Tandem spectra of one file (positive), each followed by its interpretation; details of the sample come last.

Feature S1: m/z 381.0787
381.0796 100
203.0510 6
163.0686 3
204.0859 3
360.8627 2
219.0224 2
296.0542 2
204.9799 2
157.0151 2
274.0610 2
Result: Best ion formula, uncertain: C12H22KO11+. Another ion of the same compound would help confirm this. RT 17 s.

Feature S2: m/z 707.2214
365.1045 100
366.1112 14
185.0400 10 C6H10NaO5+
261.0328 6
286.9500 5
85.0174 4
342.0249 4
361.0123 4
361.1482 4
433.0038 4
Result: Best ion formula, uncertain: C24H44NaO22+. RT 18 s.

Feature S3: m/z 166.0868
120.0795 100 C8H10N+ phenylalanine immonium
166.0881 50
84.9594 21
143.9951 11
149.0219 11
103.0521 11
161.9976 11
103.0355 8
137.0090 8
149.9833 8
Result: Likely Phenylalanine, NC(Cc1ccccc1)C(=O)O (C9H11NO2, [M+H]+). A better scan would help confirm this. RT 47 s.
Chance of each structure for C9H11NO2 [M+H]+: Phenylalanine, NC(Cc1ccccc1)C(=O)O (0.76); not listed (0.24)

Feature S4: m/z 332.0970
105.0328 100 C7H5O+
297.0641 33
119.0306 22
203.0035 10
297.0318 10
105.0105 9
224.0639 9
75.0206 9
258.0276 9
188.0071 8
Result: Likely formula C13H14O9 ([M+NH4]+, ion C13H18NO9+). A better scan would help confirm this. RT 68 s.
Chance of each structure for C13H14O9 [M+NH4]+: 2-benzoyloxy-3,4,5-trihydroxyhexanedioic acid, O=C(OC(C(=O)O)C(O)C(O)C(O)C(=O)O)c1ccccc1 (0.45); O=C(OC(C(O)C(=O)O)C(O)C(O)C(=O)O)c1ccccc1 (in silico) (0.04); not listed (0.51)

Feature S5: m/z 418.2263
239.1477 100 C10H23O6+
240.1545 16
241.1553 10
418.2280 9 C16H36NO11+ (precursor)
127.0310 8
99.0470 7
254.1328 6
89.0599 5 C4H9O2+
129.0523 5
133.0834 5
Result: Likely formula C16H32O11 ([M+NH4]+, ion C16H36NO11+). Class: Organooxygen compounds. A better scan would help confirm this. RT 78 s.
Chance of each structure for C16H32O11 [M+NH4]+: OCCOCCOCCOCCOCCOC1OC(CO)C(O)C(O)C1O (in silico) (0.18); not listed (0.82)

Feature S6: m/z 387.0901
177.0538 100 C10H9O3+
387.0872 30 C16H19O11+ (precursor)
145.0265 26 C9H5O2+
178.0572 18
210.0637 15
187.0632 8
85.0328 7
163.0442 7
151.9794 6
177.0149 6
Result: Likely formula C16H18O11 ([M+H]+, ion C16H19O11+). A better scan would help confirm this. RT 78 s.
Chance of each structure for C16H18O11 [M+H]+: O-Feruloylgalactaric acid, COc1cc(C=CC(=O)OC(C(=O)O)C(O)C(O)C(O)C(=O)O)ccc1O (0.26); not listed (0.74)

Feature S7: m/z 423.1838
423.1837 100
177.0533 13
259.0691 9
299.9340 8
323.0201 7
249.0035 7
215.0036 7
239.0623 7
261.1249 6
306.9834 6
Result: Ion formula C16H32NaO11+; adduct and structure open. Another ion of the same compound would help confirm this. RT 79 s.

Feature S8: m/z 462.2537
283.1764 100
89.0575 21
462.2590 19
284.1616 12
265.1479 8
135.0887 7
211.0942 7 C11H15O4+
133.0841 7 C6H13O3+
268.9851 7
447.1586 7
Result: Ion formula C18H40NO12+; adduct and structure open. Class: Organooxygen compounds. A better scan would help confirm this. RT 85 s.

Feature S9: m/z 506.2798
327.2004 100 C14H31O8+
328.2051 30
89.0586 14 C4H9O2+
133.0854 9 C6H13O3+
269.0176 8
473.1683 7
177.0517 7
329.2064 7
317.2131 7
407.9145 6
Result: Likely formula C20H40O13 ([M+NH4]+, ion C20H44NO13+). Class: Organooxygen compounds. A better scan would help confirm this. RT 93 s.
Chance of each structure for C20H40O13 [M+NH4]+: OCCOCCOCCOCCOCCOCCOCCOC1OC(CO)C(O)C(O)C1O (in silico) (0.16); not listed (0.84)

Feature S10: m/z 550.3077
550.3059 100 C22H48NO14+ (precursor)
371.2287 90
372.2296 35
133.0843 25 C6H13O3+
177.1073 14
393.2002 13
335.0483 11
526.5073 10
245.9279 9
247.9303 9
Result: Ion formula C22H48NO14+; adduct and structure open. Class: Organooxygen compounds. A better scan would help confirm this. RT 101 s.

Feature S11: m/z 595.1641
595.1622 100 C27H31O15+ (precursor)
415.2518 82
577.1499 82 C27H29O14+ (H2O lost)
457.1177 67 C16H25O15+
578.1520 67
325.0700 65 C18H13O6+
337.0700 62 C19H13O6+
559.1443 56 C27H27O13+ (2 H2O lost)
391.0822 50 C15H19O12+
379.0769 43
Result: Ion formula C27H31O15+; adduct and structure open. RT 108 s.

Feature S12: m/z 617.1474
617.1414 100 C27H30NaO15+ (precursor)
599.1375 49 C27H28NaO14+ (H2O lost)
498.0927 18
377.0630 17 C19H14NaO7+
600.1504 17
525.6971 15
323.0820 14
338.0888 14
474.8859 13
519.0751 13
Result: Best ion formula, uncertain: C27H30NaO15+. RT 109 s.
Chance of each structure for C27H30O15 [M+Na]+: Vicenin 2, O=c1cc(-c2ccc(O)cc2)oc2c(C3OC(CO)C(O)C(O)C3O)c(O)c(C3OC(CO)C(O)C(O)C3O)c(O)c12 (0.26); O=C(C=Cc1ccc(O)cc1)C1=C(O)C2=C(OC3C2OC(CO)C(O)C3O)C(O)(C2OC(CO)C(O)C(O)C2O)C1=O (0.08); not listed (0.66)

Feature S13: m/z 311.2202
167.1038 100 C8H16NaO2+
168.1073 24
181.0217 12
270.0629 11
305.0851 9
158.9747 9
175.0715 9
235.0572 9
96.9960 8
244.9236 8
Result: Best ion formula, uncertain: C16H32NaO4+. A better scan would help confirm this. RT 132 s.

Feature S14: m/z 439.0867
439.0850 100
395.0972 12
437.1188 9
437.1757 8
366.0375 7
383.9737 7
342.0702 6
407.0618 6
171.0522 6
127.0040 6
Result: Ion formula C17H20NaO12+; adduct and structure open. Another ion of the same compound would help confirm this. RT 142 s.

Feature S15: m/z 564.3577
564.3627 100 C24H54NO13+ (precursor)
547.3276 41 C24H51O13+ (NH3 lost)
89.0595 24 C4H9O2+
177.0571 24
133.0882 22
548.3421 18
415.1048 11
146.0380 10
221.1364 9 C10H21O5+
177.1101 8
Result: Best ion formula, uncertain: C24H54NO13+. RT 144 s.

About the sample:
Species: Citrus sinensis
Acquired on: maXis 4G
Sample metadata: material: leaf; extract: ethanol (100%)
Project: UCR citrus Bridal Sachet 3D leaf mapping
Tags: citrus, orange, HLB, greening, leaf
